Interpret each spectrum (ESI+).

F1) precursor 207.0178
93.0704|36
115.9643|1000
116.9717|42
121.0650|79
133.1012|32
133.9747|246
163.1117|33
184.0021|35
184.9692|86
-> Reads as inorganic or metal-containing ion. A better scan would help confirm this. RT 308 s.

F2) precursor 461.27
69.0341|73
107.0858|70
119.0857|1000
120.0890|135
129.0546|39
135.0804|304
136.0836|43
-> Fragments with one fitting formula: 135.0804 C9H11O+, 119.0857 C9H11+, 107.0858 C8H11+, 69.0341 C4H5O+. RT 291 s.

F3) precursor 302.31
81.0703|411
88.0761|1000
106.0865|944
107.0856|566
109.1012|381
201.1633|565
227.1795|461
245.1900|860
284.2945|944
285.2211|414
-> Fragments with one fitting formula: 88.0761 C4H10NO+, 81.0703 C6H9+. RT 301 s.

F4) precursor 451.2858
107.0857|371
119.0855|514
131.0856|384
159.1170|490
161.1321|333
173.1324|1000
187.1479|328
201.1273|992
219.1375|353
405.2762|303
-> Fragments with one fitting formula: 173.1324 C13H17+, 161.1321 C12H17+, 159.1170 C12H15+, 131.0856 C10H11+, 119.0855 C9H11+, 107.0857 C8H11+. RT 294 s.

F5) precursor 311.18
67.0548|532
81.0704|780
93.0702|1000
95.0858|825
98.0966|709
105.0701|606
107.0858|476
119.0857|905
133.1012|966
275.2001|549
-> Fragments with one fitting formula: 133.1012 C10H13+, 119.0857 C9H11+, 107.0858 C8H11+, 105.0701 C8H9+, 98.0966 C6H12N+, 95.0858 C7H11+, 93.0702 C7H9+, 81.0704 C6H9+, 67.0548 C5H7+. RT 289 s.

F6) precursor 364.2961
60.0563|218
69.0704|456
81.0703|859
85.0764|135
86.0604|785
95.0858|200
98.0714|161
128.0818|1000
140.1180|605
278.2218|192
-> Fragments with one fitting formula: 140.1180 C7H14N3+, 128.0818 C5H10N3O+, 98.0714 C4H8N3+, 95.0858 C7H11+, 86.0604 C4H8NO+, 85.0764 C4H9N2+, 81.0703 C6H9+, 69.0704 C5H9+. RT 286 s.

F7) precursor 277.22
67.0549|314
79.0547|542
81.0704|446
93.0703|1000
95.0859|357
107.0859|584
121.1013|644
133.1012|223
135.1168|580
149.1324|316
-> Unassigned. RT 291 s.

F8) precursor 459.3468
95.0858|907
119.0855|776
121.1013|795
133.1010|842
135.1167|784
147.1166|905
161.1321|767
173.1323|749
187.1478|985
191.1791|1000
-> Fragments with one fitting formula: 173.1323 C13H17+, 147.1166 C11H15+, 133.1010 C10H13+, 119.0855 C9H11+, 95.0858 C7H11+. RT 310 s.

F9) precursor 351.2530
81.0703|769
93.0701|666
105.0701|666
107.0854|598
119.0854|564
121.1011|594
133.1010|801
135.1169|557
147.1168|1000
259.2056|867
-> Fragments with one fitting formula: 147.1168 C11H15+, 133.1010 C10H13+, 119.0854 C9H11+, 107.0854 C8H11+, 105.0701 C8H9+, 93.0701 C7H9+, 81.0703 C6H9+. RT 296 s.

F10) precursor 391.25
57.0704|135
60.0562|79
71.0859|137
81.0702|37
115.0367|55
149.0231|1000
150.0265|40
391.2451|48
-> Fragments with one fitting formula: 149.0231 C8H5O3+, 71.0859 C5H11+, 57.0704 C4H9+. Commonly read as 149.0231 (phthalate), though other structures fit. RT 296 s.

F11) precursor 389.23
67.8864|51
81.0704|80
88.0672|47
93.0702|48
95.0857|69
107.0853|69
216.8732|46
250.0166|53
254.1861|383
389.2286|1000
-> Fragments with one fitting formula: 107.0853 C8H11+, 95.0857 C7H11+, 93.0702 C7H9+, 81.0704 C6H9+. RT 304 s.

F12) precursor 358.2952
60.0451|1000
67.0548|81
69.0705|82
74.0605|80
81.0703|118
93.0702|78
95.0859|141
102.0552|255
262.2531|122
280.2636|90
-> Fragments with one fitting formula: 102.0552 C4H8NO2+, 95.0859 C7H11+, 93.0702 C7H9+, 81.0703 C6H9+, 74.0605 C3H8NO+, 69.0705 C5H9+, 67.0548 C5H7+. RT 307 s.

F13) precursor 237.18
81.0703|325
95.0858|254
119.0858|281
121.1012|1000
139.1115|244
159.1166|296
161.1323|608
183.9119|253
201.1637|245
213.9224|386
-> Unknown. RT 286 s.

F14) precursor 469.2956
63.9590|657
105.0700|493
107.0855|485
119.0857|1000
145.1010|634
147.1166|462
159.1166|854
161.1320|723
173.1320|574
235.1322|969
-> Fragments with one fitting formula: 159.1166 C12H15+, 147.1166 C11H15+, 145.1010 C11H13+, 119.0857 C9H11+, 107.0855 C8H11+, 105.0700 C8H9+. RT 294 s.

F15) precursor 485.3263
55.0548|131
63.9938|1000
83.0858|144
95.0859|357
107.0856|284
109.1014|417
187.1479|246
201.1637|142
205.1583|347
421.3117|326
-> Fragments with one fitting formula: 109.1014 C8H13+, 107.0856 C8H11+, 95.0859 C7H11+, 83.0858 C6H11+, 55.0548 C4H7+. RT 290 s.

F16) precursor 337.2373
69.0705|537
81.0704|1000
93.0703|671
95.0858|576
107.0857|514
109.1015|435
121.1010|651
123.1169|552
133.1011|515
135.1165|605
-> Fragments with one fitting formula: 133.1011 C10H13+, 123.1169 C9H15+, 109.1015 C8H13+, 107.0857 C8H11+, 95.0858 C7H11+, 93.0703 C7H9+, 81.0704 C6H9+. RT 287 s.

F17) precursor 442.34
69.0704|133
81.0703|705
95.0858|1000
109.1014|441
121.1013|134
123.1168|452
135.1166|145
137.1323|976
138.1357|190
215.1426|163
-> Likely formula C29H44O3 ([M+H]+, ion C29H45O3+). What was isolated is the M+1 isotope of that ion. RT 310 s.

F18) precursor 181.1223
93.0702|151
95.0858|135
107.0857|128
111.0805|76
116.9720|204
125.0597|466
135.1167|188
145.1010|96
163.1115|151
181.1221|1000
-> Fragments with one fitting formula: 163.1115 C11H15O+, 125.0597 C7H9O2+, 111.0805 C7H11O+, 107.0857 C8H11+, 95.0858 C7H11+, 93.0702 C7H9+. RT 305 s.

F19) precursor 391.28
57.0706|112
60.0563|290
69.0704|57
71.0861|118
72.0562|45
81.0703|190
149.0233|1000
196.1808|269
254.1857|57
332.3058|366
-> Fragments with one fitting formula: 81.0703 C6H9+, 71.0861 C5H11+, 69.0704 C5H9+. RT 307 s.

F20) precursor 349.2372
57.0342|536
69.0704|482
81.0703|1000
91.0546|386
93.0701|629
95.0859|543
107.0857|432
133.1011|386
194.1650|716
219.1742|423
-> Fragments with one fitting formula: 133.1011 C10H13+, 107.0857 C8H11+, 95.0859 C7H11+, 93.0701 C7H9+, 91.0546 C7H7+, 81.0703 C6H9+, 69.0704 C5H9+. Commonly read as 91.0546 (benzyl or tropylium), though other structures fit. RT 304 s.

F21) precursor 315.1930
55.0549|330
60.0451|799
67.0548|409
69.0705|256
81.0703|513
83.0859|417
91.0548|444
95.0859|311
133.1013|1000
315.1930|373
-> Fragments with one fitting formula: 133.1013 C10H13+, 95.0859 C7H11+, 91.0548 C7H7+, 83.0859 C6H11+, 81.0703 C6H9+, 69.0705 C5H9+, 67.0548 C5H7+. Commonly read as 91.0548 (benzyl or tropylium), though other structures fit. RT 307 s.

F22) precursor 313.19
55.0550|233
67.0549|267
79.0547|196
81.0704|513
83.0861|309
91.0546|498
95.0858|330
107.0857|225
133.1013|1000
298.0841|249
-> Fragments with one fitting formula: 133.1013 C10H13+, 107.0857 C8H11+, 95.0858 C7H11+, 91.0546 C7H7+, 83.0861 C6H11+, 81.0704 C6H9+, 79.0547 C6H7+. Commonly read as 91.0546 (benzyl or tropylium), though other structures fit. RT 308 s.

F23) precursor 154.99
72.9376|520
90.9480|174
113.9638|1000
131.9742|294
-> Reads as inorganic or metal-containing ion. RT 304 s.

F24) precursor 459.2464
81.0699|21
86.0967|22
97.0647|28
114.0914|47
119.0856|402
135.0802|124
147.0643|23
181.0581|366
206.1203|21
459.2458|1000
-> Fragments with one fitting formula: 135.0802 C9H11O+, 119.0856 C9H11+, 114.0914 C6H12NO+, 97.0647 C6H9O+, 86.0967 C5H12N+, 81.0699 C6H9+. RT 295 s.

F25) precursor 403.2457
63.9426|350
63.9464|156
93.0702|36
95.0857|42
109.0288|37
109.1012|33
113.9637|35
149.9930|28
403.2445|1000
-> Fragments with one fitting formula: 109.1012 C8H13+, 109.0288 C6H5O2+, 95.0857 C7H11+, 93.0702 C7H9+. RT 295 s.

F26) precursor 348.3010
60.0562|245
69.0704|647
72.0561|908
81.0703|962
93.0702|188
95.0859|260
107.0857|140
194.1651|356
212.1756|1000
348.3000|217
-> Fragments with one fitting formula: 107.0857 C8H11+, 95.0859 C7H11+, 93.0702 C7H9+, 81.0703 C6H9+, 72.0561 C2H6N3+, 69.0704 C5H9+. RT 306 s.

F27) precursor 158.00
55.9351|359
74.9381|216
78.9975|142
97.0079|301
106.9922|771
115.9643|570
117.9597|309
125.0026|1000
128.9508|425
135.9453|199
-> Reads as inorganic or metal-containing ion. RT 292 s.

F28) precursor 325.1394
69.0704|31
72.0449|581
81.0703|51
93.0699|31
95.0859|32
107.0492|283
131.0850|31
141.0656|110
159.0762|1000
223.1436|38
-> Fragments with one fitting formula: 159.0762 C6H11N2O3+, 141.0656 C6H9N2O2+, 107.0492 C7H7O+, 81.0703 C6H9+, 72.0449 C3H6NO+. RT 296 s.

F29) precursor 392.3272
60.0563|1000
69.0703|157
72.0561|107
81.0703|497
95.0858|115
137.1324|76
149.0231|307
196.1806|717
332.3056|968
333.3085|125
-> Fragments with one fitting formula: 149.0231 C8H5O3+, 137.1324 C10H17+, 95.0858 C7H11+, 81.0703 C6H9+, 72.0561 C2H6N3+, 69.0703 C5H9+. Commonly read as 149.0231 (phthalate), though other structures fit. RT 305 s.

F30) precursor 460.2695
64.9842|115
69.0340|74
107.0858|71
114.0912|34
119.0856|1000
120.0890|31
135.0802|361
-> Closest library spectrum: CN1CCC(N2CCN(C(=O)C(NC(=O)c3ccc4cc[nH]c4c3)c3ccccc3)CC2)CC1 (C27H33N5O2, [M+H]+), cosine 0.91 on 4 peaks; too weak to name it. Fragments with one fitting formula: 135.0802 C9H11O+, 119.0856 C9H11+, 107.0858 C8H11+, 69.0340 C4H5O+. RT 294 s.

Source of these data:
Sample origin: Euphorbiaceae
Mass spectrometer: Q-Exactive Plus
Study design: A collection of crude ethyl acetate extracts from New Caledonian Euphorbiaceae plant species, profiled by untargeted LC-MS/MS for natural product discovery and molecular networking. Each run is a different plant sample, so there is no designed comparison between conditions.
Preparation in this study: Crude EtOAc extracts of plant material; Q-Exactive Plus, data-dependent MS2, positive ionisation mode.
Material: plant crude extract
Method: Q-Exactive Plus, ddMS2, positive mode
Extract: ethyl acetate
Setting: New Caledonia
Dataset: New Caledonian Euphorbiaceae part1
